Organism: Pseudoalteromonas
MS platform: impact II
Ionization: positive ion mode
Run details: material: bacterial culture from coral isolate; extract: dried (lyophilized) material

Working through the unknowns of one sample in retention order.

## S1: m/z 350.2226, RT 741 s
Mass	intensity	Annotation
135.0550	4.7	C7H7N2O+
175.0860	4.8	C10H11N2O+
175.1358	6.9	C12H17N+•
276.1486	9.3	C18H18N3+ (loss of C4H10O)
292.1439	46.9	C18H18N3O+ (loss of C4H10)
293.1476	8.5
306.1599	15.4	C19H20N3O+ (loss of C3H8)
307.1674	8.5	C19H21N3O+•
348.2216	5.3
350.2223	100.0	precursor
Call: Tentatively CCc1[nH]c(C=C2N=C(c3ccc[nH]3)C=C2OC)c2c1CCCC2CC or a related isomer (C22H27N3O, [M+H]+). Likely class: Pyrroles. (p = 0.51).
Structure candidates for C22H27N3O [M+H]+, most likely first: CCc1[nH]c(C=C2N=C(c3ccc[nH]3)C=C2OC)c2c1CCCC2CC, p=0.12; COC1=CC(c2ccc[nH]2)=NC1=Cc1[nH]c(C)c2c1C(C(C)C)CCC2 (in silico), p=0.07; not listed, p=0.81

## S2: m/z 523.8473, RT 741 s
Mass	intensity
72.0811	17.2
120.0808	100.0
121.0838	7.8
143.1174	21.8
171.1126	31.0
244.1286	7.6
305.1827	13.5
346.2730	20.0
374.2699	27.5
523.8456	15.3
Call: Fragments with one fitting formula: 120.0808 C8H10N+, 72.0811 C4H10N+. No formula scored well. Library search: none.

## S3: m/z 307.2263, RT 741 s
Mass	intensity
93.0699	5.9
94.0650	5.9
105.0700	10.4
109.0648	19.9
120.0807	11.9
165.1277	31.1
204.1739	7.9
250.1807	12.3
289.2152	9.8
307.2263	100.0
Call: Losses from the precursor: H2O to 289.2152. Fragments with one fitting formula: 165.1277 C11H17O+, 105.0700 C8H9+, 94.0650 C6H8N+, 93.0699 C7H9+. No formula scored well. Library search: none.

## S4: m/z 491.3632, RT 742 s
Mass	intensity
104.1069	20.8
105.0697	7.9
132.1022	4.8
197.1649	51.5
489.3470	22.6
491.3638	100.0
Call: Formula candidates: C32H47N2O2+ (score 0.67, explains 100%). Assuming C32H47N2O2+: peaks explained: 197.1649 C11H21N2O+, 132.1022 C6H14NO2+, 105.0697 C8H9+, 104.1069 C5H14NO+. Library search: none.

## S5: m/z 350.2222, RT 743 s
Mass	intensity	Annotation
175.0866	4.2	C10H11N2O+
175.1352	5.6	C12H17N+•
188.1434	4.7	C13H18N+
276.1487	9.1	C18H18N3+ (loss of C4H10O)
292.1439	43.1	C18H18N3O+ (loss of C4H10)
293.1473	9.2
306.1605	15.4	C19H20N3O+ (loss of C3H8)
307.1655	7.5
335.1986	4.7	C21H25N3O+•
350.2221	100.0	precursor
Call: Tentatively CCc1[nH]c(C=C2N=C(c3ccc[nH]3)C=C2OC)c2c1CCCC2CC or a related isomer (C22H27N3O, [M+H]+). (p = 0.51).
Structure candidates for C22H27N3O [M+H]+, most likely first: CCc1[nH]c(C=C2N=C(c3ccc[nH]3)C=C2OC)c2c1CCCC2CC, p=0.12; COC1=CC(c2ccc[nH]2)=NC1=Cc1[nH]c(C)c2c1C(C(C)C)CCC2 (in silico), p=0.07; not listed, p=0.81

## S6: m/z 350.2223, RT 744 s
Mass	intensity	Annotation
135.0551	4.4	C7H7N2O+
175.0867	4.7	C10H11N2O+
175.1349	6.5	C12H17N+•
276.1494	9.8	C18H18N3+ (loss of C4H10O)
292.1439	46.0	C18H18N3O+ (loss of C4H10)
293.1474	9.0
306.1599	16.5	C19H20N3O+ (loss of C3H8)
307.1654	9.5
335.1990	4.9	C21H25N3O+•
350.2220	100.0	precursor
Call: Tentatively CCc1[nH]c(C=C2N=C(c3ccc[nH]3)C=C2OC)c2c1CCCC2CC or a related isomer (C22H27N3O, [M+H]+). (p = 0.51).
Structure candidates for C22H27N3O [M+H]+, most likely first: CCc1[nH]c(C=C2N=C(c3ccc[nH]3)C=C2OC)c2c1CCCC2CC, p=0.12; COC1=CC(c2ccc[nH]2)=NC1=Cc1[nH]c(C)c2c1C(C(C)C)CCC2 (in silico), p=0.07; not listed, p=0.81

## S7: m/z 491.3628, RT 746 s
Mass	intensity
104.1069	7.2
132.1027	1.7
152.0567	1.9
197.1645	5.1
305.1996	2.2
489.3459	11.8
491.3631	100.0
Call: Formula candidates: C32H47N2O2+ (score 0.63, explains 89%). If right, neutral C32H46N2O2, [M+H]+. Assuming C32H47N2O2+: main product ions: 305.1996 C21H25N2+, 197.1645 C11H21N2O+, 132.1027 C6H14NO2+, 104.1069 C5H14NO+. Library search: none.

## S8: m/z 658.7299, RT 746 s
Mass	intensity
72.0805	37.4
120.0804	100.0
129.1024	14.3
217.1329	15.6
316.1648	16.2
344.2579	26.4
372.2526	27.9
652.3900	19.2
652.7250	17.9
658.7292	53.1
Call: Fragments with one fitting formula: 129.1024 C6H13N2O+, 120.0804 C8H10N+, 72.0805 C4H10N+. No formula scored well. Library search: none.

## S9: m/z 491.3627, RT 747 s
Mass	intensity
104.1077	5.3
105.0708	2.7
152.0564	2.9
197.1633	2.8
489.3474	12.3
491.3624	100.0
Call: Fragments with one fitting formula: 105.0708 C8H9+, 104.1077 C5H14NO+. No formula scored well. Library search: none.

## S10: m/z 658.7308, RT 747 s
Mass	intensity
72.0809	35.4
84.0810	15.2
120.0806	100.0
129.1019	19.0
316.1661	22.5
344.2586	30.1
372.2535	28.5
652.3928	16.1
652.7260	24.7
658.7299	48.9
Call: Fragments with one fitting formula: 120.0806 C8H10N+, 84.0810 C5H10N+, 72.0809 C4H10N+. No formula scored well. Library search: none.

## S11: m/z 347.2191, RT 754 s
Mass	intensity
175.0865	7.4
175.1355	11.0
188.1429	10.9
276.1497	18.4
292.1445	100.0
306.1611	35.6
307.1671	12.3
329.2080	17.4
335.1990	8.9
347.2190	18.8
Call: Best ion formula, uncertain: C19H32NaO4+. Another ion of the same compound would help confirm this. Much of the strong signal is not assigned to this ion.

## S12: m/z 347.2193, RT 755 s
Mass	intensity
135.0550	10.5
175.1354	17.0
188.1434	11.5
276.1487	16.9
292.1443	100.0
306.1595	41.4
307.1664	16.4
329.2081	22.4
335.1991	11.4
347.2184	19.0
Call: Losses from the precursor: H2O to 329.2081. No formula scored well. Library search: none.

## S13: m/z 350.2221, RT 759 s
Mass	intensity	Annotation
175.0865	5.3	C10H11N2O+
175.1354	6.3	C12H17N+•
188.1424	4.6	C13H18N+
276.1494	8.5	C18H18N3+ (loss of C4H10O)
292.1443	47.5	C18H18N3O+ (loss of C4H10)
293.1482	9.3
306.1601	16.0	C19H20N3O+ (loss of C3H8)
307.1672	8.6	C19H21N3O+•
335.1987	4.9	C21H25N3O+•
350.2228	100.0	precursor
Call: Tentatively CCc1[nH]c(C=C2N=C(c3ccc[nH]3)C=C2OC)c2c1CCCC2CC or a related isomer (C22H27N3O, [M+H]+). (p = 0.51).
Structure candidates for C22H27N3O [M+H]+, most likely first: CCc1[nH]c(C=C2N=C(c3ccc[nH]3)C=C2OC)c2c1CCCC2CC, p=0.12; COC1=CC(c2ccc[nH]2)=NC1=Cc1[nH]c(C)c2c1C(C(C)C)CCC2 (in silico), p=0.07; not listed, p=0.81

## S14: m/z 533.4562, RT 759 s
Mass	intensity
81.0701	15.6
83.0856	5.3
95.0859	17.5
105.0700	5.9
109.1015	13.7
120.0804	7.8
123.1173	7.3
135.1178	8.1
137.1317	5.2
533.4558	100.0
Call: Formula candidates: C34H61O4+ (score 0.88, explains 78%). If right, neutral C34H60O4, [M+H]+. Assuming C34H61O4+: peaks explained: 137.1317 C10H17+, 135.1178 C10H15+, 123.1173 C9H15+, 109.1015 C8H13+, 105.0700 C8H9+, 95.0859 C7H11+, 83.0856 C6H11+, 81.0701 C6H9+. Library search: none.

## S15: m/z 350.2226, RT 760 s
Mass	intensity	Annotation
175.0862	4.4	C10H11N2O+
175.1351	6.1	C12H17N+•
188.1426	4.2	C13H18N+
276.1490	7.6	C18H18N3+ (loss of C4H10O)
292.1442	47.4	C18H18N3O+ (loss of C4H10)
293.1473	8.5
306.1588	15.6	C19H20N3O+ (loss of C3H8)
307.1649	8.2
335.1989	4.1
350.2216	100.0	precursor
Call: Tentatively CCc1[nH]c(C=C2N=C(c3ccc[nH]3)C=C2OC)c2c1CCCC2CC or a related isomer (C22H27N3O, [M+H]+). (p = 0.51).
Structure candidates for C22H27N3O [M+H]+, most likely first: CCc1[nH]c(C=C2N=C(c3ccc[nH]3)C=C2OC)c2c1CCCC2CC, p=0.12; COC1=CC(c2ccc[nH]2)=NC1=Cc1[nH]c(C)c2c1C(C(C)C)CCC2 (in silico), p=0.07; not listed, p=0.81

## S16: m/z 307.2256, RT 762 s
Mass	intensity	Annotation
81.0695	5.6	C6H9+
91.0547	6.5	C7H7+
95.0490	5.8	C6H7O+
109.0646	31.5	C7H9O+
150.0546	11.1
164.1430	12.8
165.1271	14.2	C11H17O+
251.1632	7.1	C15H23O3+ (loss of C4H8)
305.3027	8.5
307.2252	100.0	precursor
Call: Composition C19H31O3+; not identified further. A better scan would help confirm this. (p = 0.96).
Structure candidates for C19H30O3 [M+H]+, most likely first: 9-(3-methyl-5-pentylfuran-2-yl)non-8-enoic acid, CCCCCc1cc(C)c(C=CCCCCCCC(=O)O)o1, p=0.18; not listed, p=0.82

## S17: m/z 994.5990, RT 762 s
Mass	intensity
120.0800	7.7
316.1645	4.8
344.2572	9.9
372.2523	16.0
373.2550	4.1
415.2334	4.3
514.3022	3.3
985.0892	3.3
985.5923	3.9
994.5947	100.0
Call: Fragments with one fitting formula: 120.0800 C8H10N+. No formula scored well. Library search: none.

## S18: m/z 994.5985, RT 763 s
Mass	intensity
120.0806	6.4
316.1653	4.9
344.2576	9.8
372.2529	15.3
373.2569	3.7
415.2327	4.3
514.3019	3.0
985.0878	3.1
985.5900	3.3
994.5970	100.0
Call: Fragments with one fitting formula: 120.0806 C8H10N+. No formula scored well. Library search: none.

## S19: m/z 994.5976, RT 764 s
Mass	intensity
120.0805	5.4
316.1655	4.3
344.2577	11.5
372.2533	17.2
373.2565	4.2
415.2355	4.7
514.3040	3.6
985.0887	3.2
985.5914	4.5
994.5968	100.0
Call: Fragments with one fitting formula: 120.0805 C8H10N+. No formula scored well. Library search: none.

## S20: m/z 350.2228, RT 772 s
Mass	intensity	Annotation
175.0865	6.7	C10H11N2O+
175.1358	9.1	C12H17N+•
252.1128	6.9	C15H14N3O+ (loss of C7H14)
276.1494	10.7	C18H18N3+ (loss of C4H10O)
292.1448	66.3	C18H18N3O+ (loss of C4H10)
293.1481	13.5
306.1608	19.9	C19H20N3O+ (loss of C3H8)
307.1674	11.6	C19H21N3O+•
335.2005	6.9	C21H25N3O+•
350.2228	100.0	precursor
Call: Tentatively CCc1[nH]c(C=C2N=C(c3ccc[nH]3)C=C2OC)c2c1CCCC2CC or a related isomer (C22H27N3O, [M+H]+). (p = 0.51).
Structure candidates for C22H27N3O [M+H]+, most likely first: CCc1[nH]c(C=C2N=C(c3ccc[nH]3)C=C2OC)c2c1CCCC2CC, p=0.12; COC1=CC(c2ccc[nH]2)=NC1=Cc1[nH]c(C)c2c1C(C(C)C)CCC2 (in silico), p=0.07; not listed, p=0.81

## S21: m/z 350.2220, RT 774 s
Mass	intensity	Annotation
135.0549	4.4	C7H7N2O+
175.1349	6.8	C12H17N+•
252.1127	6.5	C15H14N3O+ (loss of C7H14)
276.1491	8.6	C18H18N3+ (loss of C4H10O)
292.1440	49.9	C18H18N3O+ (loss of C4H10)
293.1485	9.8
306.1606	15.3	C19H20N3O+ (loss of C3H8)
307.1674	6.4	C19H21N3O+•
335.1996	4.5
350.2221	100.0	precursor
Call: Tentatively CCc1[nH]c(C=C2N=C(c3ccc[nH]3)C=C2OC)c2c1CCCC2CC or a related isomer (C22H27N3O, [M+H]+). (p = 0.51).
Structure candidates for C22H27N3O [M+H]+, most likely first: CCc1[nH]c(C=C2N=C(c3ccc[nH]3)C=C2OC)c2c1CCCC2CC, p=0.12; COC1=CC(c2ccc[nH]2)=NC1=Cc1[nH]c(C)c2c1C(C(C)C)CCC2 (in silico), p=0.07; not listed, p=0.81

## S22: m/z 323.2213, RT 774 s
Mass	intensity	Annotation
94.0651	5.5
95.0492	4.9	C6H7O+
137.0596	11.6	C8H9O2+
179.1069	6.6	C11H15O2+
220.1693	19.0
221.1533	100.0	C14H21O2+
222.1568	13.1
252.1126	23.0
253.1173	4.4
305.2100	4.1	C19H29O3+ (loss of H2O)
Call: Best ion formula, uncertain: C19H31O4+. (p = 0.60)

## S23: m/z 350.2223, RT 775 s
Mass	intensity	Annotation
175.0870	6.7	C10H11N2O+
175.1355	6.9	C12H17N+•
188.1435	6.3	C13H18N+
252.1130	13.6	C15H14N3O+ (loss of C7H14)
276.1491	7.1	C18H18N3+ (loss of C4H10O)
292.1443	44.7	C18H18N3O+ (loss of C4H10)
293.1483	9.1
306.1602	14.5	C19H20N3O+ (loss of C3H8)
307.1655	7.9
350.2224	100.0	precursor
Call: Tentatively CCc1[nH]c(C=C2N=C(c3ccc[nH]3)C=C2OC)c2c1CCCC2CC or a related isomer (C22H27N3O, [M+H]+). (p = 0.51).
Structure candidates for C22H27N3O [M+H]+, most likely first: CCc1[nH]c(C=C2N=C(c3ccc[nH]3)C=C2OC)c2c1CCCC2CC, p=0.12; COC1=CC(c2ccc[nH]2)=NC1=Cc1[nH]c(C)c2c1C(C(C)C)CCC2 (in silico), p=0.07; not listed, p=0.81

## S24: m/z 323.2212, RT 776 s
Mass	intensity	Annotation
94.0653	5.7
95.0492	4.3	C6H7O+
137.0593	11.2	C8H9O2+
179.1066	4.3	C11H15O2+
220.1697	23.2
221.1537	100.0	C14H21O2+
222.1567	15.9
252.1130	34.9
253.1179	5.5
309.1840	5.7
Call: Best ion formula, uncertain: C19H31O4+. (p = 0.60)

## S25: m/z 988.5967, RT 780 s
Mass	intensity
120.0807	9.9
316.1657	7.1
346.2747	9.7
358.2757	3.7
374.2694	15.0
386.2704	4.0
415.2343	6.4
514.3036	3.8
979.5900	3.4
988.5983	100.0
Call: Fragments with one fitting formula: 120.0807 C8H10N+. No formula scored well. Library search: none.

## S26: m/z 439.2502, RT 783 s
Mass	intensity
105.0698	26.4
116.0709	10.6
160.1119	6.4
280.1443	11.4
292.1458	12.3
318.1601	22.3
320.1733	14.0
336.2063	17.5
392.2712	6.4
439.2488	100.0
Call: Fragments with one fitting formula: 160.1119 C11H14N+, 116.0709 C5H10NO2+, 105.0698 C8H9+. No formula scored well. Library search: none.

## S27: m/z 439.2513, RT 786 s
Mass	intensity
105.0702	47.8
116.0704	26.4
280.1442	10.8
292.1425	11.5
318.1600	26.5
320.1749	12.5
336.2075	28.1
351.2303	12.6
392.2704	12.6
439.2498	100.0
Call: Fragments with one fitting formula: 116.0704 C5H10NO2+, 105.0702 C8H9+. No formula scored well. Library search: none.

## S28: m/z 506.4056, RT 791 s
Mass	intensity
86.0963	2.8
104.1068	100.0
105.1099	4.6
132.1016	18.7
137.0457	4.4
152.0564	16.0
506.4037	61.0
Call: Fragments with one fitting formula: 104.1068 C5H14NO+. Formula candidates: C27H56NO7+ (score 0.35, explains 67%). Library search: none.

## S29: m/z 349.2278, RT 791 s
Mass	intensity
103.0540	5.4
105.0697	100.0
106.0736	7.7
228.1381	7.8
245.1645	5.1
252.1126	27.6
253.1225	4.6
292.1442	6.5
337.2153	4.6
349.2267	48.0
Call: Fragments with one fitting formula: 105.0697 C8H9+, 103.0540 C8H7+. Formula candidates: C23H29N2O+ (score 0.43, explains 54%). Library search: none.

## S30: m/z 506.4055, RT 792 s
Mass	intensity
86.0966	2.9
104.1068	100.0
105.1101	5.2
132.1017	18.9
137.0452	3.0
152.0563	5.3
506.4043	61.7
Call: Fragments with one fitting formula: 104.1068 C5H14NO+. Formula candidates: C27H56NO7+ (score 0.79, explains 77%). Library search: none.

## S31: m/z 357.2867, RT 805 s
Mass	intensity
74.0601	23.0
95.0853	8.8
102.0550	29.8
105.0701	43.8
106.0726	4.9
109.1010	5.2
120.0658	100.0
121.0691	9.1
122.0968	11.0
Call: Fragments with one fitting formula: 122.0968 C8H12N+, 120.0658 C4H10NO3+, 109.1010 C8H13+, 105.0701 C8H9+, 102.0550 C4H8NO2+, 95.0853 C7H11+, 74.0601 C3H8NO+. Formula candidates: C18H37N4O3+ (score 0.43, explains 87%). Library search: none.

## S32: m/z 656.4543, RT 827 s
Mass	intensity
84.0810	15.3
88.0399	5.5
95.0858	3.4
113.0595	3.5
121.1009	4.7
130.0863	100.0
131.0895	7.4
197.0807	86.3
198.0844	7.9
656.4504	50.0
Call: Fragments with one fitting formula: 130.0863 C6H12NO2+, 88.0399 C3H6NO2+, 84.0810 C5H10N+. No formula scored well. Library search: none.

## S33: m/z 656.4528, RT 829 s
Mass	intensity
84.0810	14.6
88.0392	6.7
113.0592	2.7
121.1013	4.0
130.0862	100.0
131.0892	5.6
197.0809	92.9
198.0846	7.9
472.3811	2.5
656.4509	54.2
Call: Formula candidates: C39H62NO7+ (score 0.67, explains 84%). If right, neutral C39H61NO7, [M+H]+. Assuming C39H62NO7+: peaks explained: 197.0809 C10H13O4+, 130.0862 C6H12NO2+, 88.0392 C3H6NO2+, 84.0810 C5H10N+. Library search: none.

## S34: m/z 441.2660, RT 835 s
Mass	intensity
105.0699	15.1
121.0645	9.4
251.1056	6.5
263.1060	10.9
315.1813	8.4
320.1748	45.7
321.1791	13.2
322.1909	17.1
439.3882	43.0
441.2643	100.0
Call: Fragments with one fitting formula: 105.0699 C8H9+. No formula scored well. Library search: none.
